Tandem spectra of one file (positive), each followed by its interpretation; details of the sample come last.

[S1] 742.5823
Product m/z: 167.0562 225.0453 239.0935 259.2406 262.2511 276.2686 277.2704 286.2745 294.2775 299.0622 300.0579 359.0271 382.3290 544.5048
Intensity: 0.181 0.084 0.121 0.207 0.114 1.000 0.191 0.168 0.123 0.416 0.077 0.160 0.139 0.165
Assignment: Probably HexCer 36:2;O3, C42H79NO9, as [M+H]+. Eluted at 9.0 min.

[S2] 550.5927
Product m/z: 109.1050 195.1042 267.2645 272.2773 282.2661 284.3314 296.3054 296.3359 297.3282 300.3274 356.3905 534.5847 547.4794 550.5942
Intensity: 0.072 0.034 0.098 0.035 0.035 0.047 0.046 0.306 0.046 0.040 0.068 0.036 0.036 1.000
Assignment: Best ion formula, uncertain: C37H76NO+. A better scan would help confirm this. Eluted at 10.0 min.

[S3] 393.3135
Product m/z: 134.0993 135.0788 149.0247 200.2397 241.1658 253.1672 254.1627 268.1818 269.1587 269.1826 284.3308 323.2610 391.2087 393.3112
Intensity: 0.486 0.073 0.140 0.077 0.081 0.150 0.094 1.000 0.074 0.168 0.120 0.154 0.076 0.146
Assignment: Best ion formula, uncertain: C28H41O+. A better scan would help confirm this. Much of the strong signal is not assigned to this ion. Eluted at 9.0 min.

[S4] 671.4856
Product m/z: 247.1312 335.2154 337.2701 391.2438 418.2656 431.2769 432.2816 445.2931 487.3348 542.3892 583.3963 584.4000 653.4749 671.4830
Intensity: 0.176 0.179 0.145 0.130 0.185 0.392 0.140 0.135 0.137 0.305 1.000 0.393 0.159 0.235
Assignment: Best ion formula, uncertain: C39H68NaO7+. Eluted at 8.9 min.

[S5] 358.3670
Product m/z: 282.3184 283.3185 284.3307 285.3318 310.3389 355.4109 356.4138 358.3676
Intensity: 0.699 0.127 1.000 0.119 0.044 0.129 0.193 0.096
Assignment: Ion formula C22H48NO2+; adduct and structure open. A better scan would help confirm this. Eluted at 9.1 min.

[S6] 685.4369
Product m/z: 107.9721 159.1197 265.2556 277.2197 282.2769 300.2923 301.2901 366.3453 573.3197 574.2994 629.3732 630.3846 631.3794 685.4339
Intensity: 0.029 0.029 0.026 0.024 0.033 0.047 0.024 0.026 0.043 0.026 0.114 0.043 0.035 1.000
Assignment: Best ion formula, uncertain: C42H63NaO4P+. This ion alone may not settle the call. Eluted at 9.9 min.

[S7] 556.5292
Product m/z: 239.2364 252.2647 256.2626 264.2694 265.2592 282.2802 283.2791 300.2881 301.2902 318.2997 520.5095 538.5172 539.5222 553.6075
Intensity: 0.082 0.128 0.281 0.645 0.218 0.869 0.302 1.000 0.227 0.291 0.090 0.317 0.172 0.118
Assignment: Ion formula C34H70NO4+; adduct and structure open. A better scan would help confirm this. Eluted at 9.5 min.

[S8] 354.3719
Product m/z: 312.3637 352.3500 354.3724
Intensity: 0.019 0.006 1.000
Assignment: Neutral losses: C2H2O to 312.3637. Ion C23H48NO+, likely [M+H]+ of C23H47NO; structure open. Eluted at 9.3 min.
Possible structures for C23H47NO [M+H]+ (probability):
- CCCCCCCCCCCCCCCCCCCCCNC(C)=O (in silico) 0.14
- N-icosyl-N-methylacetamide, CCCCCCCCCCCCCCCCCCCCN(C)C(C)=O 0.07
- none of these 0.79

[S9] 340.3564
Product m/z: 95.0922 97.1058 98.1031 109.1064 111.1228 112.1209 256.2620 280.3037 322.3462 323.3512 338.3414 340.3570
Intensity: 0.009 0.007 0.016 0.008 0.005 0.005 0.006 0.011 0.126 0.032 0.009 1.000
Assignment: Ion formula C22H46NO+; adduct and structure open. A better scan would help confirm this. Eluted at 9.5 min.

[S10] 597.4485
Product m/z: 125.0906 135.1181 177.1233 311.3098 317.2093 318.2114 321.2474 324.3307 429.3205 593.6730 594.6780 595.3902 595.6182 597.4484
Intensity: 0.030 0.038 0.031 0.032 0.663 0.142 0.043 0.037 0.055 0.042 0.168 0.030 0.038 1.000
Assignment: Best ion formula, uncertain: C36H62NaO5+. This ion alone may not settle the call. Eluted at 9.1 min.

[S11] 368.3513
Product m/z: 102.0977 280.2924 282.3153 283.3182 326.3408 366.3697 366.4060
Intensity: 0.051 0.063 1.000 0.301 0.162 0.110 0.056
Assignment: Ion formula C23H46NO2+; adduct and structure open. A better scan would help confirm this. Eluted at 9.1 min.

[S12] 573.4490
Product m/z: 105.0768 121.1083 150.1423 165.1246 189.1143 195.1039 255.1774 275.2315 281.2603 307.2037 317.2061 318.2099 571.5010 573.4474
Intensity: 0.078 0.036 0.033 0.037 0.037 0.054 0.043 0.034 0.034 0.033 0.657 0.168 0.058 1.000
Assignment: Best ion formula, uncertain: C34H62NaO5+. A better scan would help confirm this. Eluted at 9.4 min.

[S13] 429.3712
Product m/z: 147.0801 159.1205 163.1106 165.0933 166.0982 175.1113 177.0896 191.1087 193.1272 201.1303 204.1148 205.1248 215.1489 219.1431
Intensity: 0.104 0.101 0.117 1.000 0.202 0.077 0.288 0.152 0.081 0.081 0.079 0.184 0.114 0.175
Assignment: Ion formula C29H49O2+; adduct and structure open. A better scan would help confirm this. Much of the strong signal is not assigned to this ion. Eluted at 9.1 min.

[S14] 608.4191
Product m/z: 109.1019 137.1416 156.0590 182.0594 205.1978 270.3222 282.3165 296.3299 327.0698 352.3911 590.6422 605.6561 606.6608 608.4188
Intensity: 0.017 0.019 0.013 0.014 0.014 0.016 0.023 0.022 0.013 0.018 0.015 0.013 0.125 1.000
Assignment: Best ion formula, uncertain: C36H60NNaO3P+. This ion alone may not settle the call. Eluted at 9.7 min.

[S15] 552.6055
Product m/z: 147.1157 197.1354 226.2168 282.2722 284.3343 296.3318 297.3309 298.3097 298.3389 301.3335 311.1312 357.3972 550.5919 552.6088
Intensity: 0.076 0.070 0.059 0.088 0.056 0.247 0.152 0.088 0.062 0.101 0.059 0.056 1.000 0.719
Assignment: Peaks explained: 296.3318 C20H42N+, 284.3343 C19H42N+. Best ion formula, uncertain: C37H78NO+. Eluted at 9.6 min.

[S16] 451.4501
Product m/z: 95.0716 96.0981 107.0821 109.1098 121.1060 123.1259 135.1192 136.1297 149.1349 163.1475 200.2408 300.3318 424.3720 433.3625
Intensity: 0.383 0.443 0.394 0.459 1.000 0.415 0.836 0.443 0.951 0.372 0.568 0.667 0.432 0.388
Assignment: Best ion formula, uncertain: C30H59O2+. Much of the strong signal is not assigned to this ion. Eluted at 9.6 min.

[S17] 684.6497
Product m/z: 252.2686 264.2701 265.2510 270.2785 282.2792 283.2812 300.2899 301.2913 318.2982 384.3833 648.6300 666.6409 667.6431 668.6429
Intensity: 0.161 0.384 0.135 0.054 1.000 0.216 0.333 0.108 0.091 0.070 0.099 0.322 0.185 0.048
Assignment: Neutral losses: H2O to 666.6409. Tentatively the lipid Cer 42:0;O4 (C42H85NO5, [M+H]+). Eluted at 9.2 min.

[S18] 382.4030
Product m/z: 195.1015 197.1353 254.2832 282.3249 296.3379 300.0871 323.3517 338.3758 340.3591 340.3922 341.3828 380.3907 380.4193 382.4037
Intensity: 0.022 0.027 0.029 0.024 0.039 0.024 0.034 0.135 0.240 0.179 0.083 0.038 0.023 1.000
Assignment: Neutral losses: C3H6 to 340.3591. Best ion formula, uncertain: C25H52NO+. A better scan would help confirm this. Eluted at 9.5 min.

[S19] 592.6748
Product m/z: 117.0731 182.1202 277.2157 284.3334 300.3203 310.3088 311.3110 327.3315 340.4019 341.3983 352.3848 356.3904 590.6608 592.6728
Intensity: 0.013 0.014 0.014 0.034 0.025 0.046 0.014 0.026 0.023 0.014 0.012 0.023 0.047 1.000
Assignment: Formula: undetermined. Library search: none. Eluted at 9.3 min.

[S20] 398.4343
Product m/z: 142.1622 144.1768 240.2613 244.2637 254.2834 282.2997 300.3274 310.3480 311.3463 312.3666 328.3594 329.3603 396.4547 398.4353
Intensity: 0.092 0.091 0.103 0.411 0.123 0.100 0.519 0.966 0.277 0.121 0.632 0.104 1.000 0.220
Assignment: Best ion formula, uncertain: C26H56NO+. A better scan would help confirm this. Eluted at 10.0 min.

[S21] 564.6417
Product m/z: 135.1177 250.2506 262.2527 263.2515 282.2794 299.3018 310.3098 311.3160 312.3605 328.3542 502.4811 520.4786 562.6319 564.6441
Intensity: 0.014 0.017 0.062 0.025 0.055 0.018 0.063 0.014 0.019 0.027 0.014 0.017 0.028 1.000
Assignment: Best ion formula, uncertain: C39H82N+. Eluted at 9.5 min.

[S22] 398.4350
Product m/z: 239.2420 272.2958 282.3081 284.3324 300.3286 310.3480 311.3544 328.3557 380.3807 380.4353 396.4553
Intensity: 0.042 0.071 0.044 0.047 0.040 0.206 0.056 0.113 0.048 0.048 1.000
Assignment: Fragments: 310.3480 C21H44N+, 300.3286 C19H42NO+, 284.3324 C19H42N+, 272.2958 C17H38NO+. Best ion formula, uncertain: C26H56NO+. Much of the strong signal is not assigned to this ion. Eluted at 9.5 min.

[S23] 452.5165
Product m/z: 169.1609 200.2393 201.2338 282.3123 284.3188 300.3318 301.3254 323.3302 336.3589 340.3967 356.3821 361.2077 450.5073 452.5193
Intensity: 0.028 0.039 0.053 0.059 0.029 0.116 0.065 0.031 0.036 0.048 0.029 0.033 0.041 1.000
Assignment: Best ion formula, uncertain: C31H66N+. A better scan would help confirm this. Eluted at 10.0 min.

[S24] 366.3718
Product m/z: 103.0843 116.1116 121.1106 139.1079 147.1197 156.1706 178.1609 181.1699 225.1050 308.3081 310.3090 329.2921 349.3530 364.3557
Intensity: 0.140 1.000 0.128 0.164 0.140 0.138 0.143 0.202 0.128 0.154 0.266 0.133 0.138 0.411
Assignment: Best ion formula, uncertain: C24H48NO+. Eluted at 9.0 min.

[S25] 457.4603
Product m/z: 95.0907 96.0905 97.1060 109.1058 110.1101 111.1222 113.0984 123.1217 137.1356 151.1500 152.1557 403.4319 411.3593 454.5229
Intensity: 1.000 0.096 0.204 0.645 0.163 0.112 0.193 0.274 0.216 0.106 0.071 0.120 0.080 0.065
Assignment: Neutral losses: 3 H2O to 403.4319. Ion C29H61O3+, likely [M+H]+ of C29H60O3; structure open. Much of the strong signal is not assigned to this ion. Eluted at 9.0 min.

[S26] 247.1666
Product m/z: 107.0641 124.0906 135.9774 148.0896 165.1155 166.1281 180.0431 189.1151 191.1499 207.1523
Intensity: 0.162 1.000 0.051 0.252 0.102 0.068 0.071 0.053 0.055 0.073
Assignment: Best ion formula, uncertain: C12H19N6+. A better scan would help confirm this. Much of the strong signal is not assigned to this ion. Eluted at 9.9 min.

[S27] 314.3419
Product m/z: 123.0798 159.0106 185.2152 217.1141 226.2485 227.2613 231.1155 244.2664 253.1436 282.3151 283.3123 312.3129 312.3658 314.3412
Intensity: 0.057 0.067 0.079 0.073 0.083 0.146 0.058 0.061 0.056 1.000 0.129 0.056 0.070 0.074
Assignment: Best ion formula, uncertain: C20H44NO+. A better scan would help confirm this. Eluted at 9.8 min.

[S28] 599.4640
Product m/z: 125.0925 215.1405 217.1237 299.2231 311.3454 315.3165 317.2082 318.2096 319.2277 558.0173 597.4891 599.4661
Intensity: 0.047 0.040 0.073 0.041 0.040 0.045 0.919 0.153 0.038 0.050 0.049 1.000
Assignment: Best ion formula, uncertain: C36H64NaO5+. A better scan would help confirm this. Eluted at 9.4 min.

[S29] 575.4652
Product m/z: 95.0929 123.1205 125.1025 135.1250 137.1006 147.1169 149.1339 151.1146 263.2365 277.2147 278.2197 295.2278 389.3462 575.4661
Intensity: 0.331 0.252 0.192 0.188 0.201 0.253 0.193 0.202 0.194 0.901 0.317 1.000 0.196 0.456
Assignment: Best ion formula, uncertain: C36H63O5+. Eluted at 9.1 min.

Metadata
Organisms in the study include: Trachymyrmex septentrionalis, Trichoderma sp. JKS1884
Instrument: maXis
This injection: extract: dichloromethane:methanol 2:1; material: fungus garden; time: day 2; treatment: Trichoderma sp. JKS1884
Study: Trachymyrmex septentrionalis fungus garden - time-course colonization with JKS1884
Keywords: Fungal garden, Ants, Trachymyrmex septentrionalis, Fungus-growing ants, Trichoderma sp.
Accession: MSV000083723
